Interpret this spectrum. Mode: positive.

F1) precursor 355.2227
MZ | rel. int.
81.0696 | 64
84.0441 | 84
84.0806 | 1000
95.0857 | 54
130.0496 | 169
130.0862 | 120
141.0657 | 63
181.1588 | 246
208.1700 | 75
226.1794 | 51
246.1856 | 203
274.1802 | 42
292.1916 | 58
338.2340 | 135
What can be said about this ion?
By mass alone: 141.0657 C6H9N2O2+, 130.0862 C6H12NO2+, 130.0496 C5H8NO3+, 95.0857 C7H11+, 84.0806 C5H10N+, 84.0441 C4H6NO+, 81.0696 C6H9+. Possible markers: 84.0806 (lysine or pipecolate immonium). Candidate ion formulas, none certain: C18H31N2O5+ (94% of fragment height). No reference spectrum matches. Retention time: 7.1 min.

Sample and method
Organism: Streptomyces coelicolor
MS platform: Orbitrap ID-X
Preparation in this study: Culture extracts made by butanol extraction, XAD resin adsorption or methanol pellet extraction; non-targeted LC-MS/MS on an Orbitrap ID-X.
Method: Orbitrap ID-X LC-MS/MS
Extract: butanol
Dataset: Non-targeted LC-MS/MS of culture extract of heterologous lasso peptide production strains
